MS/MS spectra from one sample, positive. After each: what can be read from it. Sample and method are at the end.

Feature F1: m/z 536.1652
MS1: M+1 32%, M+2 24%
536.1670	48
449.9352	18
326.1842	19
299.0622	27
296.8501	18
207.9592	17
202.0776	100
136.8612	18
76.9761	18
Reads as siloxane background ion. A better scan would help confirm this. tR 1580 s. Collision energy 21.

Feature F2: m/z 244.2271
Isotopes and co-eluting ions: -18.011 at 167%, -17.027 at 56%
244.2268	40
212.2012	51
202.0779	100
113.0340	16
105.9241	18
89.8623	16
The ion is C14H30NO2+. A better scan would help confirm this. Much of the strong signal is not assigned to this ion. tR 1580 s. Collision energy 21.

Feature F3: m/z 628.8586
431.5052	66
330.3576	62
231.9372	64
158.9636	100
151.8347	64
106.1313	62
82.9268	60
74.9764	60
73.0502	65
Reads as inorganic or metal-containing ion. tR 1580 s. Collision energy 21.

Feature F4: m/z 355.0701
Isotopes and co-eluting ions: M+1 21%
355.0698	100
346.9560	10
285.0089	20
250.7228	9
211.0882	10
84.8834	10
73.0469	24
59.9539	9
Reads as siloxane background ion. A better scan would help confirm this. tR 1581 s. Collision energy 21.

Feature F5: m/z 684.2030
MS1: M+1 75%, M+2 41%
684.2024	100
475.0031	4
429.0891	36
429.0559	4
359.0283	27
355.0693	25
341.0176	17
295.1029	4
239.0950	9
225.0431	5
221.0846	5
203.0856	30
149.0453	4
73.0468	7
Reads as siloxane background ion. tR 1581 s. Collision energy 21.

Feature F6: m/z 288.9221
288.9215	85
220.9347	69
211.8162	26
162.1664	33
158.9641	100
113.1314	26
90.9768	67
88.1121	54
Reads as inorganic or metal-containing ion. tR 1583 s. Collision energy 21.

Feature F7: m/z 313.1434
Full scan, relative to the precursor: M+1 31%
296.7274	14
203.0853	100 (C16H11+)
182.8397	16
181.1992	14
120.0720	13
89.9945	14
55.0397	13
Best ion formula, uncertain: C19H21O4+. tR 1583 s. Collision energy 21.

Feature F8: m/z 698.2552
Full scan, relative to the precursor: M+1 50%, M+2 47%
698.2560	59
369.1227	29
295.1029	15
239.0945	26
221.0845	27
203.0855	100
Reads as siloxane background ion. A better scan would help confirm this. tR 1585 s. Collision energy 21.

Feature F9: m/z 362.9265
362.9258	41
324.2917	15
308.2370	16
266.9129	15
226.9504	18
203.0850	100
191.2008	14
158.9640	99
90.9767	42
Reads as salt cluster ion (C5H5O10Na6+). tR 1586 s. Collision energy 21.

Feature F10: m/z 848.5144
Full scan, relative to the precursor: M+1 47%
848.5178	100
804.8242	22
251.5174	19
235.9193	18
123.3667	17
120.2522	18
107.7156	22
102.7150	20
Best ion formula, uncertain: C46H74NO13+. A better scan would help confirm this. Much of the strong signal is not assigned to this ion. tR 1586 s. Collision energy 21.

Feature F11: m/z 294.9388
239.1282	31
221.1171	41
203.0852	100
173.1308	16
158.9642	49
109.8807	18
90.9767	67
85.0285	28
Reads as salt cluster ion (C4O4F6Na3+). The spectrum may be mixed. tR 1586 s. Collision energy 21.

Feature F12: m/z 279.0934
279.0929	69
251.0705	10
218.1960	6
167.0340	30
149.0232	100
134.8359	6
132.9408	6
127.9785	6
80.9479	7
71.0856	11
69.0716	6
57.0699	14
Best ion formula, uncertain: C18H16OP+. The call may need more than this one scan. Much of the strong signal is not assigned to this ion. The spectrum may be mixed. tR 1586 s. Collision energy 21.

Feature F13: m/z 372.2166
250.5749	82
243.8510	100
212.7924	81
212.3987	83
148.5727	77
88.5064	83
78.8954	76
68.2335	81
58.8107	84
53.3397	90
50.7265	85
Best ion formula, uncertain: C22H30NO4+. A better scan would help confirm this. Much of the strong signal is not assigned to this ion. tR 1587 s. Collision energy 21.

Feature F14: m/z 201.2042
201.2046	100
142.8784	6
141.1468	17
The ion is C12H26NO+. The selected precursor is its M+1 isotope peak. tR 1587 s. Collision energy 21.

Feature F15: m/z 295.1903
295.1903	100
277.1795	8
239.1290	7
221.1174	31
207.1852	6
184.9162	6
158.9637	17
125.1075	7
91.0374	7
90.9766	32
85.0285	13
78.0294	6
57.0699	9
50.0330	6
C17H27O4+; most likely C17H26O4 as [M+H]+. No structure assigned. The spectrum may be mixed. tR 1587 s. Collision energy 21.

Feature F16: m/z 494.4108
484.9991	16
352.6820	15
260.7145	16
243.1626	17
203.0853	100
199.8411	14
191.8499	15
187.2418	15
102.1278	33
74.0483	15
Candidate ion formulas, none certain: C32H52N3O+, score 0.09. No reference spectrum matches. tR 1587 s. Collision energy 21.

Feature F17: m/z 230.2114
230.2115	71 (precursor)
212.2008	63 (C13H26NO+ (loss of H2O))
199.1571	13
198.1852	100 (C12H24NO+ (loss of CH4O))
195.2495	12
176.2124	13
89.8988	12
68.9503	14
C13H28NO2+; most likely C13H27NO2 as [M+H]+. No structure assigned. The spectrum may be mixed. tR 1587 s. Collision energy 21.

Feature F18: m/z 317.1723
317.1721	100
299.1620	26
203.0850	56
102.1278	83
The ion is C17H26NaO4+. Another ion of the same compound would help confirm this. The spectrum may be mixed. tR 1589 s. Collision energy 21.

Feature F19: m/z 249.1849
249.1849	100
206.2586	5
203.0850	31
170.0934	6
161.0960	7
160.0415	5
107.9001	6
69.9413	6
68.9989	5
The ion is C16H25O2+. A better scan would help confirm this. tR 1590 s. Collision energy 21.

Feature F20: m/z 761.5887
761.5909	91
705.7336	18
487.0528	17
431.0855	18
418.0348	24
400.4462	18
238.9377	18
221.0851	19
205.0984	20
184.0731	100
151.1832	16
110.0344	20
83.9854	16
The ion is C42H83NO8P+. The selected precursor is its M+1 isotope peak. The spectrum may be mixed. tR 1590 s. Collision energy 21.

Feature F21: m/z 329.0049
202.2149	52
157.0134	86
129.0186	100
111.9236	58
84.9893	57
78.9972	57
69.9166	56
Best ion formula, uncertain: C9H19Cl3O4P+. The selected precursor is its M+2 isotope peak. tR 1591 s. Collision energy 21.

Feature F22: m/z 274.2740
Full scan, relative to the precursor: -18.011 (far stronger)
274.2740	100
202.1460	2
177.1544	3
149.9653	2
Best ion formula, uncertain: C16H36NO2+. tR 1592 s. Collision energy 21.

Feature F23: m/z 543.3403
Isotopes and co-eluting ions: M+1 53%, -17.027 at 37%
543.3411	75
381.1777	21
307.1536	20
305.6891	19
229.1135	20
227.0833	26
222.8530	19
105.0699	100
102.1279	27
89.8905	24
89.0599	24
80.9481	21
No formula scored well. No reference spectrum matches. tR 1592 s. Collision energy 21.

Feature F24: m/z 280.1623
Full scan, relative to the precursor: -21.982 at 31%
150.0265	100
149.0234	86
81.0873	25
The ion is C16H23O4+. The selected precursor is its M+1 isotope peak. tR 1592 s. Collision energy 21.

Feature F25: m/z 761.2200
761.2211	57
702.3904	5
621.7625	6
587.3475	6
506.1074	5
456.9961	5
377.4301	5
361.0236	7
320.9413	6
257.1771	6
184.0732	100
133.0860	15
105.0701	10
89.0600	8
No formula scored well. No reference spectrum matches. The spectrum may be mixed. tR 1593 s. Collision energy 21.

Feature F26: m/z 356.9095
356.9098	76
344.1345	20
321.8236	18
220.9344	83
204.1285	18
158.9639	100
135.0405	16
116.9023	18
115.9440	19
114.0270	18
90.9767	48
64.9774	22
Reads as inorganic or metal-containing ion. tR 1594 s. Collision energy 21.

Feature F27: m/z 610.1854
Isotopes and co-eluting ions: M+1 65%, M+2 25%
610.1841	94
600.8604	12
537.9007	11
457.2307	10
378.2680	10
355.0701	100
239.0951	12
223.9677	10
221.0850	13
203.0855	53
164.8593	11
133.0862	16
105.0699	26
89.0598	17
Reads as siloxane background ion. A better scan would help confirm this. tR 1594 s. Collision energy 21.

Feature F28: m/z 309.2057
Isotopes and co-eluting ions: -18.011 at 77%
309.2051	100 (precursor)
282.2686	8
277.1800	12 (C17H25O3+ (loss of CH4O))
253.1433	22 (C14H21O4+ (loss of C4H8))
221.1173	48 (C13H17O3+ (loss of C5H12O))
206.0410	10
202.8102	9
115.0389	18 (C5H7O3+)
101.0553	8
85.0285	19 (C4H5O2+)
79.8887	8
C18H29O4+; most likely C18H28O4 as [M+H]+. No structure assigned. tR 1594 s. Collision energy 21.

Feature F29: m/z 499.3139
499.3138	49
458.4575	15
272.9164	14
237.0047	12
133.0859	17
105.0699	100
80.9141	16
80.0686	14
No formula scored well. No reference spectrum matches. tR 1595 s. Collision energy 21.

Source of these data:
Source: Homo sapiens; human cytomegalovirus
MS platform: Thermo Orbitrap Exploris 240
Treatment: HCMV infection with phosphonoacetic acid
Strain: primary human foreskin fibroblasts (HFF)
Method: positive mode, reversed phase C18
Material: cultured primary fibroblast cells
Time: 72 hours post infection
Dose: 100 ug/mL
Data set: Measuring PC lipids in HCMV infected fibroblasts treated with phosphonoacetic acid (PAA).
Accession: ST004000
